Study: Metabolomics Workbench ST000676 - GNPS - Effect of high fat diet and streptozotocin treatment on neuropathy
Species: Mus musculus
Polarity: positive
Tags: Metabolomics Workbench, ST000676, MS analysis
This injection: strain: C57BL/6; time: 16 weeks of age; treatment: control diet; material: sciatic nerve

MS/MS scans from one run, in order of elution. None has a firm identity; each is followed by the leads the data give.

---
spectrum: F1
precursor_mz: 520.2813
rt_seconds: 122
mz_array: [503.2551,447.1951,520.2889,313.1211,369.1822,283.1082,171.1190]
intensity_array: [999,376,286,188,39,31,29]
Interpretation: Neutral losses: NH3 to 503.2551. Formula candidates: C27H42N3O5S+ (93% of fragment height). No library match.

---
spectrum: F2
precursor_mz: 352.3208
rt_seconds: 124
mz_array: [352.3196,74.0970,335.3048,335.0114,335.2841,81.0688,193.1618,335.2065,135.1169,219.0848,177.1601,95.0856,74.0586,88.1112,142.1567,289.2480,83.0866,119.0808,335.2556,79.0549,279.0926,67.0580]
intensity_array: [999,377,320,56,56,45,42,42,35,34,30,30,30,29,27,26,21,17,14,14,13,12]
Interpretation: Ion formula probably C22H42NO2+.

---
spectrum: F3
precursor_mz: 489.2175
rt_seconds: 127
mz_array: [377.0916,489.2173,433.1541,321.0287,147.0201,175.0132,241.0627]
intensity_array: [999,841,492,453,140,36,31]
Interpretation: Ion formula probably C23H39O7P2+. Another ion of the same compound would help confirm this. Estimated probability 0.79.
Peak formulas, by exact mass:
147.0201 C5H8O3P+
321.0287 C11H15O7P2+
377.0916 C15H23O7P2+
433.1541 C19H31O7P2+
489.2173 C23H39O7P2+ (precursor)

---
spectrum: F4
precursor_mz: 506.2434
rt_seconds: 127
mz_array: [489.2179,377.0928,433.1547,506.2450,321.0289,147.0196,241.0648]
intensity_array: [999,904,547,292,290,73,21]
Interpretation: Ion C23H42NO7P2+, likely [M+NH4]+ of C23H38O7P2; structure open. Estimated probability 0.81.
Peak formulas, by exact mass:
147.0196 C5H8O3P+
321.0289 C11H15O7P2+
377.0928 C15H23O7P2+
433.1547 C19H31O7P2+
489.2179 C23H39O7P2+
506.2450 C23H42NO7P2+ (precursor)
Candidates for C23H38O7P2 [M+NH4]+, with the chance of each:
CC(C)(C)c1cc(C(C)(C)C)c(OP2OCC3(CO2)COP(=O)(O)OC3)c(C(C)(C)C)c1 (in silico), p=18%
none of these, p=82%

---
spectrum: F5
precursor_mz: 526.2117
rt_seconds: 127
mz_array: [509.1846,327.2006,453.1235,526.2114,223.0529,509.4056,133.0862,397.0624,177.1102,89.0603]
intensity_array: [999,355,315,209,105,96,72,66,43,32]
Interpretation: Neutral losses: NH3 to 509.1846. Low-mass fragments fit 133.0862 C6H13O3+. Formula: undetermined. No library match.

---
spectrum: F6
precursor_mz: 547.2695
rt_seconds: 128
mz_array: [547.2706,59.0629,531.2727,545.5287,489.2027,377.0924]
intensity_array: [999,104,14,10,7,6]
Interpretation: Ion formula probably C25H45N2O7P2+. Another ion of the same compound would help confirm this.

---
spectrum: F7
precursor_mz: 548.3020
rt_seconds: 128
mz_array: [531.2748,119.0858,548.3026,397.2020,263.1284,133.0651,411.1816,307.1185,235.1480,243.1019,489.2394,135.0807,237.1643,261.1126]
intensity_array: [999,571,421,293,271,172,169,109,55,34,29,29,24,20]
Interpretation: Ion C33H42NO6+, likely [M+NH4]+ of C33H38O6; structure open. Estimated probability 0.90.
Peak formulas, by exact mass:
119.0858 C9H11+
133.0651 C9H9O+
235.1480 C18H19+
263.1284 C15H19O4+
307.1185 C16H19O6+
397.2020 C24H29O5+
411.1816 C24H27O6+
531.2748 C33H39O6+
548.3026 C33H42NO6+ (precursor)

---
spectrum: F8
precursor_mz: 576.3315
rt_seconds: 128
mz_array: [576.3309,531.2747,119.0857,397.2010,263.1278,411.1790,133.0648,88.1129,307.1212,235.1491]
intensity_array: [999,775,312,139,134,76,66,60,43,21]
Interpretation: Neutral losses: C2H7N to 531.2747. Low-mass fragments fit 119.0857 C9H11+. Formula candidates: C35H46NO6+ (89% of fragment height). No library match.

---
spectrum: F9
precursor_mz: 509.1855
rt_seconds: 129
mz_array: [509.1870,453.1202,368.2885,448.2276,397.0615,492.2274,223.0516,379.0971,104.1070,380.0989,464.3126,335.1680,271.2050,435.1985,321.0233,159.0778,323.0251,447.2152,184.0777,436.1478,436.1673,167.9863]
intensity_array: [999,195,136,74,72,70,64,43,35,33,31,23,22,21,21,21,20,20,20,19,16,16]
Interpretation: Neutral losses: C4H8 to 453.1202. Low-mass fragments fit 104.1070 C5H14NO+. Often a marker: 104.1070 (choline); isomers are possible. Formula: undetermined. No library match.

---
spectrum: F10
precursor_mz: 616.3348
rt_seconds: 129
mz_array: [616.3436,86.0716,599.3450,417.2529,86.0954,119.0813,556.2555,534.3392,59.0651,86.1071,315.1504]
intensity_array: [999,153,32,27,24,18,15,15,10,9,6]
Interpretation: Low-mass fragments fit 119.0813 C4H11N2O2+, 86.0954 C5H12N+. Often a marker: 86.0954 (leucine or isoleucine immonium); isomers are possible. Formula: undetermined. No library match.

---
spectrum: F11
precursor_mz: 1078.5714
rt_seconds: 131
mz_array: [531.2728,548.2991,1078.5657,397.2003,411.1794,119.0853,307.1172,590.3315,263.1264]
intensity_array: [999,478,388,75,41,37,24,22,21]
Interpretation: Ion formula probably C66H80NO12+. Another ion of the same compound would help confirm this. Much of the strong signal is not assigned to this ion.

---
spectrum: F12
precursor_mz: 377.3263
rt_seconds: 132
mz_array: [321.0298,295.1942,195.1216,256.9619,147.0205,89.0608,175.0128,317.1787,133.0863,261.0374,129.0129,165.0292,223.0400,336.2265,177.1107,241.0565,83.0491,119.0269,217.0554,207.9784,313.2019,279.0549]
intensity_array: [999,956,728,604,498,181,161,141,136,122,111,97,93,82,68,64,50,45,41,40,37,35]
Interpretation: Ion formula probably C21H45O5+.

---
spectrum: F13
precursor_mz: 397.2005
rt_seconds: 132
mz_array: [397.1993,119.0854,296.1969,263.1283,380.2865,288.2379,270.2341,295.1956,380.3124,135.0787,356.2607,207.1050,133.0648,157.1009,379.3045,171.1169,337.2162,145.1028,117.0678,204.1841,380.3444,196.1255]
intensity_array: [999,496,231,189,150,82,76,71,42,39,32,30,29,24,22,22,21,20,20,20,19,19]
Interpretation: Ion formula probably C24H29O5+. Estimated probability 0.66.
Peak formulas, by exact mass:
119.0854 C9H11+
133.0648 C9H9O+
157.1009 C12H13+
171.1169 C13H15+
263.1283 C15H19O4+
397.1993 C24H29O5+ (precursor)
Candidates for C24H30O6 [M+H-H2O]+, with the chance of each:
Dimethyldibenzylidene sorbitol, Cc1ccc(C2OC3COC(c4ccc(C)c(C)c4)OC3C(C(O)CO)O2)cc1C, p=17%
none of these, p=83%

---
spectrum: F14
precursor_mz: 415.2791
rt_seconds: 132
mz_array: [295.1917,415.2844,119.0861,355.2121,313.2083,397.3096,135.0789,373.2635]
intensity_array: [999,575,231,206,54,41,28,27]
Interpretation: Low-mass fragments fit 119.0861 C9H11+. Formula candidates: C21H39N2O6+ (61% of fragment height). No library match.

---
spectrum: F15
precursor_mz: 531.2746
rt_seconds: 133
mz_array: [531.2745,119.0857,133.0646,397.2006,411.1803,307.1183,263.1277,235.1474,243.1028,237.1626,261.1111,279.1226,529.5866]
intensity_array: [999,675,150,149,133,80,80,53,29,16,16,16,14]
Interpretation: Ion formula probably C33H39O6+. Another ion of the same compound would help confirm this. Estimated probability 0.81.
Peak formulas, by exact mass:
119.0857 C9H11+
133.0646 C9H9O+
235.1474 C18H19+
263.1277 C15H19O4+
307.1183 C16H19O6+
397.2006 C24H29O5+
411.1803 C24H27O6+
531.2745 C33H39O6+ (precursor)
